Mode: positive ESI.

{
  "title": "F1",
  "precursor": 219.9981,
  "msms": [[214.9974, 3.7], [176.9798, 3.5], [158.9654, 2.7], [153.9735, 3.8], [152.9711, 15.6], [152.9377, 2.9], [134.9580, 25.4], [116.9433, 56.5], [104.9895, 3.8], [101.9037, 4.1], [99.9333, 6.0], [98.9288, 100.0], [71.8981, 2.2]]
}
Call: Likely inorganic or metal-containing ion. (p = 0.80). RT = 1.5 min

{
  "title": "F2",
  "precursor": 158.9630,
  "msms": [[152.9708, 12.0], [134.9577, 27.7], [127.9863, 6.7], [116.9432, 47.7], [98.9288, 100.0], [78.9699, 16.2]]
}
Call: Likely inorganic or metal-containing ion. (p = 0.80). RT = 3.0 min

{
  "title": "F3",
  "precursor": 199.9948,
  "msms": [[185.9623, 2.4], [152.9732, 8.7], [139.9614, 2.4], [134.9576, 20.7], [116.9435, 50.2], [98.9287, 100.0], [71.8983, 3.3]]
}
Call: Likely inorganic or metal-containing ion. (p = 0.80). RT = 3.3 min

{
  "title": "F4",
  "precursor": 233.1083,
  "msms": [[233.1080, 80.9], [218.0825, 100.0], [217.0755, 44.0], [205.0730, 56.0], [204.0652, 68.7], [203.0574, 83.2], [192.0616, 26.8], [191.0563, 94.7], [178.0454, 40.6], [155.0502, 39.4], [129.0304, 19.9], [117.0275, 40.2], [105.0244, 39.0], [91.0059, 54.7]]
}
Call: Reads as calcium adduct ion (CaC10H20NONa+). (p = 0.54). RT = 3.9 min

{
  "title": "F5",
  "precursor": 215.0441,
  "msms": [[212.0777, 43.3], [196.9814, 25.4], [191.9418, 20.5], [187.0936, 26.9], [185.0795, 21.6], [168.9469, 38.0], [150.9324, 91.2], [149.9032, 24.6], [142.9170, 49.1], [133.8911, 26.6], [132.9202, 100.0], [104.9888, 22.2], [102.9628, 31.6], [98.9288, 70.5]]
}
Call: Likely inorganic or metal-containing ion. (p = 0.65). RT = 4.6 min

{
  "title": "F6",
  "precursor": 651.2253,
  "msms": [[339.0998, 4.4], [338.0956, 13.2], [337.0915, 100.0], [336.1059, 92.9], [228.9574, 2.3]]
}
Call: Formula candidates: C26H39N2O17+ 0.10. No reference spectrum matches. RT = 4.7 min

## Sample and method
Acquired on: impact HD
Run type: pooled QC
Dataset: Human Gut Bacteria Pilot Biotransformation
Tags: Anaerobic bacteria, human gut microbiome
